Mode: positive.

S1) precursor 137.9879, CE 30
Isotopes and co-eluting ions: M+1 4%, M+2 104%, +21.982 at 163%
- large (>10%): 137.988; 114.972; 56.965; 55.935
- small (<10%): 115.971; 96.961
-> Likely inorganic or metal-containing ion. Estimated probability 0.80. Retention 1.5 min.

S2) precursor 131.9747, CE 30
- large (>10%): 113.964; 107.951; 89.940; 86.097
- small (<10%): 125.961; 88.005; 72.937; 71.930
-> Reads as iron adduct ion (FeC2H6NO2+). This scan alone may not settle the call. Estimated probability 0.95. The spectrum may be mixed. Retention 1.5 min.

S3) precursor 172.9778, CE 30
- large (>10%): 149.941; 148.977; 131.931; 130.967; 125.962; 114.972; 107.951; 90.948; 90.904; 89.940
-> Likely inorganic or metal-containing ion. Estimated probability 0.80. The spectrum may be mixed. Retention 1.4 min.

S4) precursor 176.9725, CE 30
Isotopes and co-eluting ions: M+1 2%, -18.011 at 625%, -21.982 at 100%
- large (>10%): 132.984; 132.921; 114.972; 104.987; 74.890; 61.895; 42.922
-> Likely inorganic or metal-containing ion. Estimated probability 0.65. Retention 1.4 min.

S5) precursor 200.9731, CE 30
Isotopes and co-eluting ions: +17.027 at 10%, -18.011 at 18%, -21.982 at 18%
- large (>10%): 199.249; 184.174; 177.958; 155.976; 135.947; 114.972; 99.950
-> Likely inorganic or metal-containing ion. Estimated probability 0.80. Retention 1.5 min.

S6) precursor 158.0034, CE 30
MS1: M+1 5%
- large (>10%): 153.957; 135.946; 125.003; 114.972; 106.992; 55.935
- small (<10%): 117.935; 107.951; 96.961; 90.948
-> Likely inorganic or metal-containing ion. Estimated probability 0.80. Retention 1.5 min.

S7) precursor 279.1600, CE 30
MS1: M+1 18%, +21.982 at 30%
- large (>10%): 255.880; 149.024 [C8H5O3+]
- small (<10%): 57.070 [C4H9+]
-> [M+H]+ of C16H22O4; a weak lead is Dibutyl phthalate, CCCCOC(=O)c1ccccc1C(=O)OCCCC or something close to it. Estimated probability 0.62. Retention 1.5 min.
Candidates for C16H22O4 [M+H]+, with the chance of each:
0.43 Dibutyl phthalate, CCCCOC(=O)c1ccccc1C(=O)OCCCC
0.09 Diisobutyl phthalate, CC(C)COC(=O)c1ccccc1C(=O)OCC(C)C
0.07 Octyl hydrogen phthalate, CCCCCCCCOC(=O)c1ccccc1C(=O)O
0.05 MEHP, CCCCC(CC)COC(=O)c1ccccc1C(=O)O
0.36 not listed

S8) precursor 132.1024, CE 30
- large (>10%): 86.097 [C5H12N+]
- small (<10%): 132.102 [C6H14NO2+ precursor]; 113.964; 90.948; 88.004; 87.100
-> [M+H]+ of C6H13NO2; a weak lead is Isoleucine, CCC(C)C(N)C(=O)O or something close to it. Likely class: Carboxylic acids and derivatives. This scan alone may not settle the call. Estimated probability 0.58. The spectrum may be mixed. Retention 1.4 min.
Candidates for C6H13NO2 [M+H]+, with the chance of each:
0.58 Isoleucine, CCC(C)C(N)C(=O)O
0.06 Leucine, CC(C)CC(N)C(=O)O
0.36 not listed

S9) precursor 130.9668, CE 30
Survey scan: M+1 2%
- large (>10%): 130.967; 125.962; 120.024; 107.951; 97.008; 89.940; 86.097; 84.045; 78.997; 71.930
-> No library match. Formula: undetermined. Retention 1.4 min.

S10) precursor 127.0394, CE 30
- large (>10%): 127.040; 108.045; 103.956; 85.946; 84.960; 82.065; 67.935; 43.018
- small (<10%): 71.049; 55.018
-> The ion is C6H7O3+. The spectrum may be mixed. Retention 1.5 min.

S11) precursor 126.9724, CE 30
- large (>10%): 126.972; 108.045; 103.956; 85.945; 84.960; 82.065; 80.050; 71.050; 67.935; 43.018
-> Likely inorganic or metal-containing ion. Estimated probability 0.80. The spectrum may be mixed. Retention 1.4 min.

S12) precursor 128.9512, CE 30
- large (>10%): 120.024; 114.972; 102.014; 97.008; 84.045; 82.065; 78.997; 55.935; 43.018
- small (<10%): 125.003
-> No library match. Formula: undetermined. Retention 1.5 min.

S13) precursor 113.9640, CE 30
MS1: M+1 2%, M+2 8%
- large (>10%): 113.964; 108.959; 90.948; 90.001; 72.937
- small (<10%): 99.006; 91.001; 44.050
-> Reads as iron adduct ion (FeC2H4NO+). Estimated probability 0.97. Retention 1.4 min.

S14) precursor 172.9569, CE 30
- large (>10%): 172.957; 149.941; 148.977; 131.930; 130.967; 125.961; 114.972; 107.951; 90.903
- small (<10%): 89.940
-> Likely inorganic or metal-containing ion. Estimated probability 0.80. The spectrum may be mixed. Retention 1.5 min.

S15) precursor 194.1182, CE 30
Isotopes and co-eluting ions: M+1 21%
- large (>10%): 194.118 [C11H16NO2+ precursor]; 135.044 [C8H7O2+]; 58.065 [C3H8N+]
- small (<10%): 170.974; 142.979; 136.048; 89.060; 45.034 [C2H5O+]
-> Tentatively (4-carboxyphenyl)methyl-trimethylazanium, C[N+](C)(C)Cc1ccc(C(=O)O)cc1 (C11H16NO2, [M]+). Estimated probability 0.55. Retention 1.5 min.
Candidates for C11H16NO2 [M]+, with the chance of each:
0.55 (4-carboxyphenyl)methyl-trimethylazanium, C[N+](C)(C)Cc1ccc(C(=O)O)cc1
0.06 (3-carboxyphenyl)methyl-trimethylazanium, C[N+](C)(C)Cc1cccc(C(=O)O)c1
0.39 not listed

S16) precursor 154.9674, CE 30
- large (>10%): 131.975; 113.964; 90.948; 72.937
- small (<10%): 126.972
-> Likely inorganic or metal-containing ion. Estimated probability 0.80. The spectrum may be mixed. Retention 1.4 min.

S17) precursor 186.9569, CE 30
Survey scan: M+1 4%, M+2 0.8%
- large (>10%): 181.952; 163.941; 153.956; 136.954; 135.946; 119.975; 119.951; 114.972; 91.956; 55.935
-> Likely inorganic or metal-containing ion. Estimated probability 0.80. Retention 1.4 min.

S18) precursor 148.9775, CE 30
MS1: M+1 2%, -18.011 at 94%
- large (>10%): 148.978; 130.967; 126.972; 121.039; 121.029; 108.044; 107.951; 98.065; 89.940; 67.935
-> Reads as iron adduct ion (FeC3H6N2Na+). Estimated probability 0.95. Retention 1.4 min.

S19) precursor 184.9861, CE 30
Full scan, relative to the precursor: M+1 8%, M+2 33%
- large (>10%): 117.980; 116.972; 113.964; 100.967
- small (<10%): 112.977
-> Likely inorganic or metal-containing ion. Estimated probability 0.65. Retention 1.5 min.

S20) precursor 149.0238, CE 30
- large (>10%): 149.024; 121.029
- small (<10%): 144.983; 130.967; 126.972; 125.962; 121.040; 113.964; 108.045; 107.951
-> The ion is C8H5O3+. Possibly formed in the source. The spectrum may be mixed. Retention 1.5 min.

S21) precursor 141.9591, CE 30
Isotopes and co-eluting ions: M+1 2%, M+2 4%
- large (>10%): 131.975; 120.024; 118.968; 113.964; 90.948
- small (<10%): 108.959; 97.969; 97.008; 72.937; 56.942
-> Likely inorganic or metal-containing ion. Estimated probability 0.80. Retention 1.5 min.

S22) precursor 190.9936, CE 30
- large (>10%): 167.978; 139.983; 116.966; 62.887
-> Likely inorganic or metal-containing ion. This scan alone may not settle the call. Estimated probability 0.78. Retention 1.5 min.

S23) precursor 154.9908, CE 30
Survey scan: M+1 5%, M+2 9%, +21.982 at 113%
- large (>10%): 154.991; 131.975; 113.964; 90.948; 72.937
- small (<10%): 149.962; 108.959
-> Likely inorganic or metal-containing ion. Estimated probability 0.80. Retention 1.5 min.

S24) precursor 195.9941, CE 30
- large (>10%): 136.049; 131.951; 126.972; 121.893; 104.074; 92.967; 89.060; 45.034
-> Likely inorganic or metal-containing ion. This scan alone may not settle the call. Estimated probability 0.78. Retention 1.4 min.

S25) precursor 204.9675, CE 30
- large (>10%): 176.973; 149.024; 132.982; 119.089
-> Likely inorganic or metal-containing ion. This scan alone may not settle the call. Estimated probability 0.78. The spectrum may be mixed. Retention 1.4 min.

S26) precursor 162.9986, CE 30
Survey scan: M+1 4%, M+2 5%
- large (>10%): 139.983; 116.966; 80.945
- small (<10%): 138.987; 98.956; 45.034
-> Likely inorganic or metal-containing ion. Estimated probability 0.80. Retention 1.5 min.

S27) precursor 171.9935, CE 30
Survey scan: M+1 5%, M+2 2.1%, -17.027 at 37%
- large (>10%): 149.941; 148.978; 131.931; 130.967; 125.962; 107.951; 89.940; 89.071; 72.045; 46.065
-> Likely inorganic or metal-containing ion. Estimated probability 0.80. Retention 1.5 min.

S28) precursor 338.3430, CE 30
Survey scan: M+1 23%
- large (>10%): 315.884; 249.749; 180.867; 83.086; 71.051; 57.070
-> Ion formula probably C22H44NO+. Much of the strong signal is not assigned to this ion. Retention 1.4 min.

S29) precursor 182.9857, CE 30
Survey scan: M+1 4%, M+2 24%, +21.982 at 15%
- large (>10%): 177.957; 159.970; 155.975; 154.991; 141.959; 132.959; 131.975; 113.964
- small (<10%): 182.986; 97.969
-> Likely inorganic or metal-containing ion. Estimated probability 0.80. Retention 1.5 min.

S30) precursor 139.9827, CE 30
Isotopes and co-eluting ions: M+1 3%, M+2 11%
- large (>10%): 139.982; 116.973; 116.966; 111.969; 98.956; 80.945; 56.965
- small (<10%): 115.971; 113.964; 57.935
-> Likely inorganic or metal-containing ion. Estimated probability 0.80. Retention 1.5 min.

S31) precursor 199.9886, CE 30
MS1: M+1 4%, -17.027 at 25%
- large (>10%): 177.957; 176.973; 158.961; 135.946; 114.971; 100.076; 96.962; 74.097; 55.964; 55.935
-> Likely inorganic or metal-containing ion. Estimated probability 0.80. Retention 1.4 min.

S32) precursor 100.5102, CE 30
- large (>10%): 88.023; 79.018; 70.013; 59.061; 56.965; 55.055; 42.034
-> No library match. Formula: undetermined. Retention 1.5 min.

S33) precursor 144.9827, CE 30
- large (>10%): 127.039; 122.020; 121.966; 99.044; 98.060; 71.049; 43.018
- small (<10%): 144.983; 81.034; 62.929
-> Likely inorganic or metal-containing ion. This scan alone may not settle the call. Estimated probability 0.78. The spectrum may be mixed. Retention 1.5 min.

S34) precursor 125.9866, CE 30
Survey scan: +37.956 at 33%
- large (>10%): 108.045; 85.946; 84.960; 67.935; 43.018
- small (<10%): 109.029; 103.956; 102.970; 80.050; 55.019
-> Likely inorganic or metal-containing ion. Estimated probability 0.80. Retention 1.4 min.

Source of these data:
Instrument: Thermo Orbitrap Exploris 120
Treatment: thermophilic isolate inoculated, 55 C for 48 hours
Material: sterilized milk culture
Method: positive ion mode
Group: thermophile
Strain: isolate BR2
This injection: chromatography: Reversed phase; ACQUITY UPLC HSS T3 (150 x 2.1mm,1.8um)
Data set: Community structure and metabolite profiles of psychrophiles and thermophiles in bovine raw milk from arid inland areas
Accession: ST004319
